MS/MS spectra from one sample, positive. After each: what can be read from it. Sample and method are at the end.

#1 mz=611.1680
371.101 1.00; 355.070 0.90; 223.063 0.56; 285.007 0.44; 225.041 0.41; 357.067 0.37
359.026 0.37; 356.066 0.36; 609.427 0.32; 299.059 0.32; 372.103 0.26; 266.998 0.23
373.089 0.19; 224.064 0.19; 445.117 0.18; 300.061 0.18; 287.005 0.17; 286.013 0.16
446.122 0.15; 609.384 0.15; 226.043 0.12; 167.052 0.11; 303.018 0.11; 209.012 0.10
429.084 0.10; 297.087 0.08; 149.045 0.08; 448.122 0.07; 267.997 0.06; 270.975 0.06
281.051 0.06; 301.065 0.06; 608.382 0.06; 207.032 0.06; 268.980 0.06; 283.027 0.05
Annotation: Reads as siloxane background ion. Confidence 0.95. Eluted at 11.2 min.

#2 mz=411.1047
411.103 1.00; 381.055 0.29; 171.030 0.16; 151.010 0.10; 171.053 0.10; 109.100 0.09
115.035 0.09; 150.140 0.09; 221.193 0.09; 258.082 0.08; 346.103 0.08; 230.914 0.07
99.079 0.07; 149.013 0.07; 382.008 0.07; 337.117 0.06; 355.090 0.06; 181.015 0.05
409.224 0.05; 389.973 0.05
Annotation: Best ion formula, uncertain: C20H20NaO8+. A better scan would help confirm this. Eluted at 4.4 min.

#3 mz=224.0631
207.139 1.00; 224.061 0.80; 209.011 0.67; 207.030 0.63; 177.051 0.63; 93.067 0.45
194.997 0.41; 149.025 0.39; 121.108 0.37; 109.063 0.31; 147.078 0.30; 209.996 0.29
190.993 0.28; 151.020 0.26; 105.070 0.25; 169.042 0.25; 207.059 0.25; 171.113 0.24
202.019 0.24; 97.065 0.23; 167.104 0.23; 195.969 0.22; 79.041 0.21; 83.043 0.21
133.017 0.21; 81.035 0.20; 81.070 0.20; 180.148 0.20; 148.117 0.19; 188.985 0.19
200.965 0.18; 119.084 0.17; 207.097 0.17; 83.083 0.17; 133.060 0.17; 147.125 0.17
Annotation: Neutral losses: C2H8NO4P to 83.043. Eluted at 5.1 min.

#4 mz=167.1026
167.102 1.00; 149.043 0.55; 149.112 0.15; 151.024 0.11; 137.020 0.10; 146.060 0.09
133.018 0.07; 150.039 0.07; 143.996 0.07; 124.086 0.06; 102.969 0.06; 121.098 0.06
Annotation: Reads as siloxane background ion. A better scan would help confirm this. Confidence 0.93. Eluted at 2.3 min.

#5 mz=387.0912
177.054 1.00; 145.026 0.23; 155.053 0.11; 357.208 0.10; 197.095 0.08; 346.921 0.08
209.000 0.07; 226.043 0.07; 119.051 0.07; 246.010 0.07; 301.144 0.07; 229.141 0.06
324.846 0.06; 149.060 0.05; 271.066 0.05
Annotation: C16H19O11+; most likely C16H18O11 as [M+H]+. No structure assigned. A better scan would help confirm this. Confidence 0.89. Eluted at 0.6 min.
Chance of each structure for C16H18O11 [M+H]+: O-Feruloylgalactaric acid, COc1cc(C=CC(=O)OC(C(=O)O)C(O)C(O)C(O)C(=O)O)ccc1O (0.21) | not listed (0.79)
Assigned peaks: 271.066 C8H15O10+ (loss of C8H4O) | 197.095 C14H13O+ (loss of C2H6O10) | 177.054 C10H9O3+ | 155.053 C4H11O6+ | 149.060 C9H9O2+

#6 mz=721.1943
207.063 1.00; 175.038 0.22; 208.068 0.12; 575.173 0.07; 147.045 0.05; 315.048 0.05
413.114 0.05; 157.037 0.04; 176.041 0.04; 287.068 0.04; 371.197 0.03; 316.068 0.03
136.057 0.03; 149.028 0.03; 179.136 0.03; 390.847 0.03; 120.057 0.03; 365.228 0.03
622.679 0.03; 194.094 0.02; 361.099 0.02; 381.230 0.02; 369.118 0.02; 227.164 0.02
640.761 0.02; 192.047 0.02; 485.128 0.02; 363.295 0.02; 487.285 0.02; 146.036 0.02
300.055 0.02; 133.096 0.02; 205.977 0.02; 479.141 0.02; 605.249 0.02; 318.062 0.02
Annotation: Best ion formula, uncertain: C33H37O18+. Confidence 0.67. Eluted at 3.5 min.
Assigned peaks: 575.173 C28H31O13+ (loss of C5H6O5) | 413.114 C11H25O16+ | 315.048 C16H11O7+ | 207.063 C11H11O4+ | 175.038 C10H7O3+ | 147.045 C9H7O2+

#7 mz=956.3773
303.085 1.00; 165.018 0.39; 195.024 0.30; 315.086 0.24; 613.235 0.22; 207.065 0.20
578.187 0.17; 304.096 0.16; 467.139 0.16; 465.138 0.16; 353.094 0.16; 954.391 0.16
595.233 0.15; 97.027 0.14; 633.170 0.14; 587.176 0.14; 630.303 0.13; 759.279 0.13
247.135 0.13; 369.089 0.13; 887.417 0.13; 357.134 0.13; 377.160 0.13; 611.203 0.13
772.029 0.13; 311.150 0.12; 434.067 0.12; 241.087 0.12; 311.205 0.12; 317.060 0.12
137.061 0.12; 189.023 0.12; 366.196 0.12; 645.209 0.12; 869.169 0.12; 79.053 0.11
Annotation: Best ion formula, uncertain: C44H62NO22+. This ion alone may not settle the call. Confidence 0.87. Eluted at 3.5 min.
Assigned peaks: 759.279 C38H47O16+ (loss of C6H15NO6) | 613.235 C25H41O17+ | 611.203 C21H39O20+ | 595.233 C29H39O13+ | 465.138 C22H25O11+ | 377.160 C20H25O7+ | 357.134 C20H21O6+ | 315.086 C17H15O6+ | 311.205 C14H31O7+ | 304.096 C19H14NO3+ | 303.085 C16H15O6+ | 241.087 C15H13O3+ | 207.065 C11H11O4+ | 189.023 C3H9O9+ | 165.018 C8H5O4+ | 137.061 C8H9O2+ | 97.027 C5H5O2+ | 79.053 C6H7+

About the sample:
Species: Citrus sinensis
Instrument: maXis 4G
This injection: extract: ethanol (100%); material: leaf
Data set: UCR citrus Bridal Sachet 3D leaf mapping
Tags: citrus, orange, HLB, greening, leaf
